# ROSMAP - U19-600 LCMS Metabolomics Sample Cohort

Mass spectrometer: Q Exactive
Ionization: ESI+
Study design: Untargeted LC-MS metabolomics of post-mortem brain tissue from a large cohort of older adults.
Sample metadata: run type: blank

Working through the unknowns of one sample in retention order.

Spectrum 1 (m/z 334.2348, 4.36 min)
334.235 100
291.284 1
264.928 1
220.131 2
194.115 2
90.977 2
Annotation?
Best ion formula, uncertain: C18H33NNaO3+. This scan alone may not settle the call.
Peaks: 194.115 = C9H17NNaO2+; 220.131 = C11H19NNaO2+; 334.235 = precursor

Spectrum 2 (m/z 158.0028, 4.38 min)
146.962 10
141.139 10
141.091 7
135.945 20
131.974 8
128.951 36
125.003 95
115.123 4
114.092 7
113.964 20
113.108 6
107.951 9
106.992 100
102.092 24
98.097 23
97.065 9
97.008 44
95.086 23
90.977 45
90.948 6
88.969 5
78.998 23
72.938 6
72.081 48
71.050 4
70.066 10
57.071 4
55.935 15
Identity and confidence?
Unknown.

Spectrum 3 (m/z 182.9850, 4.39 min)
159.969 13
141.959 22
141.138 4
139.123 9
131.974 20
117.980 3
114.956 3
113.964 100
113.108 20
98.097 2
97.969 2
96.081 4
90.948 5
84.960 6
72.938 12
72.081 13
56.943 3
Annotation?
Likely inorganic or metal-containing ion.

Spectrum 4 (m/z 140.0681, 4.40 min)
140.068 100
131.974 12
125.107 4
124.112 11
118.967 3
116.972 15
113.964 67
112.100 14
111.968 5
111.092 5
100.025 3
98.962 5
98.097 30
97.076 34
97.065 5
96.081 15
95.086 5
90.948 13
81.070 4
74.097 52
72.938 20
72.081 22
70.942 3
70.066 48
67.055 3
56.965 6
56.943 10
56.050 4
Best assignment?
Small ions: 72.081 C4H10N+, 70.066 C4H8N+, 56.050 C3H6N+.

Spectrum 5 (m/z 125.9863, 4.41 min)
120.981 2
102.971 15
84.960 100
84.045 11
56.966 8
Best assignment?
Reads as calcium adduct ion (CaC3H4NO2+).

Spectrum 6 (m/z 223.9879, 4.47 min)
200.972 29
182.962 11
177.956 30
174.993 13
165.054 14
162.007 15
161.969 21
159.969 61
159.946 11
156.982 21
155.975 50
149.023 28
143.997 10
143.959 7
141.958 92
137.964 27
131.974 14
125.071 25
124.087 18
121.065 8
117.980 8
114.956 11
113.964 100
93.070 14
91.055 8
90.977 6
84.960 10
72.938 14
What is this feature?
Likely inorganic or metal-containing ion.

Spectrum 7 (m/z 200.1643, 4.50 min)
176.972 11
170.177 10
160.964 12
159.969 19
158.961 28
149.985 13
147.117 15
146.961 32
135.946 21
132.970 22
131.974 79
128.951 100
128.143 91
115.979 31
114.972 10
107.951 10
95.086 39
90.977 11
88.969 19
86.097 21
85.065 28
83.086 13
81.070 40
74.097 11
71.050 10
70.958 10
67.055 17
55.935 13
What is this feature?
Best ion formula, uncertain: C11H22NO2+. Much of the strong signal is not assigned to this ion.

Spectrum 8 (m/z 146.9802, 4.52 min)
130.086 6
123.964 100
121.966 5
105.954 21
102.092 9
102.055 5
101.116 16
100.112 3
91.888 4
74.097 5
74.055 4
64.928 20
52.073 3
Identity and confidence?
Likely inorganic or metal-containing ion.

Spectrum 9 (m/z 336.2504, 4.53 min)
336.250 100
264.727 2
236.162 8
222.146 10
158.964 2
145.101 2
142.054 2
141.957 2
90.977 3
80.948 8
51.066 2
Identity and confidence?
Best ion formula, uncertain: C18H35NNaO3+. This scan alone may not settle the call.

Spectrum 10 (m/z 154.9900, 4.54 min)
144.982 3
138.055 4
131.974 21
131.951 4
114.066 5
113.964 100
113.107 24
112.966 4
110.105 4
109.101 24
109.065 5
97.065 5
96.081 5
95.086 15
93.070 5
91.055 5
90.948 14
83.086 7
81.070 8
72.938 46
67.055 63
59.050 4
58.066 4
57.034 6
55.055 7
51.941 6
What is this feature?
Reads as iron adduct ion (FeC4H7N2O+).

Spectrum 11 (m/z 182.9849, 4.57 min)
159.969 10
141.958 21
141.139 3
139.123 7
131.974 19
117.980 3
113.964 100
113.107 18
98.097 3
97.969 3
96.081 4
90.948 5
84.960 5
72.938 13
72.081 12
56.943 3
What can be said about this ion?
Likely inorganic or metal-containing ion.

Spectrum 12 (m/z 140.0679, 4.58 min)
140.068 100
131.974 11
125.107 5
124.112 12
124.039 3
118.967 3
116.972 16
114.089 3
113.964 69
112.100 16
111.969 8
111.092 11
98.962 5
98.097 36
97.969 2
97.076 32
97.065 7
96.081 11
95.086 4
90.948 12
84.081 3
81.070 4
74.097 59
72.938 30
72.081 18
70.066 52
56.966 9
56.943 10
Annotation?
Small ions: 81.070 C6H9+, 72.081 C4H10N+, 70.066 C4H8N+.

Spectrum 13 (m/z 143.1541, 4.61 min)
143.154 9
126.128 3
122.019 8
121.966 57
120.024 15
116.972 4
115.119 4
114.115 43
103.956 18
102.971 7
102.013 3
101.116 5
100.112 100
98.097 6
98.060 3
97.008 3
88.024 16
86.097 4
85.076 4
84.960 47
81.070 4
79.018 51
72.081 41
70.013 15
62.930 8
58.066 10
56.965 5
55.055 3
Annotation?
Likely formula C8H18N2 ([M+H]+, ion C8H19N2+). Much of the strong signal is not assigned to this ion.

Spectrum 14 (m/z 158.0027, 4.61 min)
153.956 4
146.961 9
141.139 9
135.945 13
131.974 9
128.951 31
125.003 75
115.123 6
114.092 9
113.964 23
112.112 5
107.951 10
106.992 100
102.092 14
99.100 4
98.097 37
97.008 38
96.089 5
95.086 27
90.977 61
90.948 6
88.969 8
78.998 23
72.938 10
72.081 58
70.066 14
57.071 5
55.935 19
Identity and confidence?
No annotation.

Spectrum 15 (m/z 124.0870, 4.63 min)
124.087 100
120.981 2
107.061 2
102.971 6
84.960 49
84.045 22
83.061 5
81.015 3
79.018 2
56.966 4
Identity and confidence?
Ion formula C6H10N3+; adduct and structure open. This scan alone may not settle the call.

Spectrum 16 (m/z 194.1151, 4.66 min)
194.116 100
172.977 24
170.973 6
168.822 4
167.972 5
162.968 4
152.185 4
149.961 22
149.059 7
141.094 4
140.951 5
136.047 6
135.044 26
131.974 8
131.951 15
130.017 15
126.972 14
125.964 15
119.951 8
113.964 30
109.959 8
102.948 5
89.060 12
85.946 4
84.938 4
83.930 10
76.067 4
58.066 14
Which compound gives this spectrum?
Likely inorganic or metal-containing ion. This scan alone may not settle the call.

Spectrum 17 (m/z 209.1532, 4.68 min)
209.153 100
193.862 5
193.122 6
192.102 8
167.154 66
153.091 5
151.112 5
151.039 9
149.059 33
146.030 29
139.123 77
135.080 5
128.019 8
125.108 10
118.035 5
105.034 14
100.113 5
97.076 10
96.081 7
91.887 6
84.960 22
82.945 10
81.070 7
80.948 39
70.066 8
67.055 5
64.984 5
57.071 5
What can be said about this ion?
Small ions: 167.154 C10H19N2+, 151.112 C10H15O+, 139.123 C8H15N2+, 100.113 C6H14N+, 81.070 C6H9+, 67.055 C5H7+, 57.071 C4H9+.

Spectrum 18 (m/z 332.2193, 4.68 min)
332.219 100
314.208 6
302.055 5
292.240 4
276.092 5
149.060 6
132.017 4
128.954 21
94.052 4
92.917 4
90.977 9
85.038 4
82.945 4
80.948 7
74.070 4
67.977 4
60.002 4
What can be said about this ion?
Best ion formula, uncertain: C18H31NNaO3+. This scan alone may not settle the call.

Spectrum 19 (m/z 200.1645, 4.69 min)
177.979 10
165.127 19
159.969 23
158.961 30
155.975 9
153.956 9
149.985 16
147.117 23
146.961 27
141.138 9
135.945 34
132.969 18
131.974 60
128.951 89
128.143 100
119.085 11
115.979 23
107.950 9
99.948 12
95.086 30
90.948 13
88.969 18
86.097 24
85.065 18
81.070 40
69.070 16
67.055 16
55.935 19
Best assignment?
Best ion formula, uncertain: C11H22NO2+. Much of the strong signal is not assigned to this ion.
